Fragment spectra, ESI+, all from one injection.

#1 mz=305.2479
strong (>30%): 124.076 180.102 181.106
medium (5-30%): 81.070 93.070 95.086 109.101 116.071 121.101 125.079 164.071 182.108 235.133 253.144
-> The ion is C20H33O2+. Much of the strong signal is not assigned to this ion. RT = 168 s

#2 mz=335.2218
strong (>30%): 81.070 [C6H9+] 93.070 [C7H9+] 95.086 [C7H11+] 107.086 [C8H11+] 109.101 [C8H13+] 111.081 [C7H11O+] 121.101 133.101 [C10H13+] 145.101 [C11H13+] 173.081 [C8H13O4+] 191.070 [C11H11O3+] 253.195 [C19H25+ loss of CH6O4] 299.201 [C20H27O2+ loss of 2 H2O] 301.107
-> The ion is C20H31O4+. RT = 180 s

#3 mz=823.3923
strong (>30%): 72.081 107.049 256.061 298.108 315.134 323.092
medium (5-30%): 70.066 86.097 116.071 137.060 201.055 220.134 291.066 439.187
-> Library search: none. Formula: undetermined. Low-mass fragments fit 137.060 C8H9O2+, 116.071 C5H10NO2+, 107.049 C7H7O+, 86.097 C5H12N+, 72.081 C4H10N+, 70.066 C4H8N+. Commonly read as 86.097 (leucine or isoleucine immonium), 70.066 (proline immonium), though other structures fit. RT = 199 s

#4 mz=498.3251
strong (>30%): 75.027 [C3H7S+] 253.195 [C19H25+]
medium (5-30%): 81.070 [C6H9+] 92.053 [C3H10NS+] 114.055 [C5H8NO2+] 126.022 [C2H8NO3S+] 145.101 [C11H13+] 159.117 [C12H15+] 162.059 [C6H12NO2S+] 190.090 [C8H16NO2S+] 208.064 [C7H14NO4S+] 255.211 [C19H27+] 271.206 [C19H27O+] 335.237 [C24H31O+]
-> The ion is C27H48NO5S+. A better scan would help confirm this. RT = 225 s

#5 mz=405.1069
strong (>30%): 214.048 [C10H9NNaO3+]
medium (5-30%): 70.066 [C4H8N+] 72.081 [C4H10N+] 81.070 [C6H9+] 84.081 [C5H10N+] 86.097 109.065 [C7H9O+] 116.071 [C5H10NO2+] 120.081 [C8H10N+] 121.065 [C8H9O+] 129.103 166.087 [C9H12NO2+] 206.118 215.052
-> Tentative composition C20H18N2NaO6+. RT = 141 s

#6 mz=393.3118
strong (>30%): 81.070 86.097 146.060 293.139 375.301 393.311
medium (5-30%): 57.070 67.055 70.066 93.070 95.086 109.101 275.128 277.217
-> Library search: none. Formula: undetermined. Losses from the precursor: H2O to 375.301. Low-mass fragments fit 109.101 C8H13+, 95.086 C7H11+, 93.070 C7H9+, 86.097 C5H12N+, 81.070 C6H9+, 70.066 C4H8N+, 67.055 C5H7+, 57.070 C4H9+. Commonly read as 86.097 (leucine or isoleucine immonium), 70.066 (proline immonium), though other structures fit. RT = 232 s

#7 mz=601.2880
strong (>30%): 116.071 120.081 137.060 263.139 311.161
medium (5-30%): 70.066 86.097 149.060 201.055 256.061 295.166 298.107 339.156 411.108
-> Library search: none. Ranked ion formulas (unconfirmed): C30H41N4O9+, score 0.13. Low-mass fragments fit 137.060 C8H9O2+, 120.081 C8H10N+, 116.071 C5H10NO2+, 86.097 C5H12N+, 70.066 C4H8N+. Commonly read as 120.081 (phenylalanine immonium), 86.097 (leucine or isoleucine immonium), 70.066 (proline immonium), though other structures fit. RT = 199 s

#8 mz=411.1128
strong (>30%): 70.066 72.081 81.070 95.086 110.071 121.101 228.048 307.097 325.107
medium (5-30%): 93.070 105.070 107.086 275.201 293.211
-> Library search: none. Ranked ion formulas (unconfirmed): C20H19N4O4S+, score 0.18. Low-mass fragments fit 110.071 C5H8N3+, 107.086 C8H11+, 105.070 C8H9+, 95.086 C7H11+, 93.070 C7H9+, 81.070 C6H9+, 72.081 C4H10N+, 70.066 C4H8N+. Commonly read as 110.071 (histidine immonium), 70.066 (proline immonium), though other structures fit. RT = 181 s

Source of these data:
Source: Mus musculus
Acquired on: Q Exactive
Study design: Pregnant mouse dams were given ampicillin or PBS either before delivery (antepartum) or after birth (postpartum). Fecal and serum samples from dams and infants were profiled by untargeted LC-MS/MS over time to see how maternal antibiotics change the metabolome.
Material: feces
Method: C18 positive mode DDA Q Exactive
Study: Maternal Infant Mouse Antibiotics
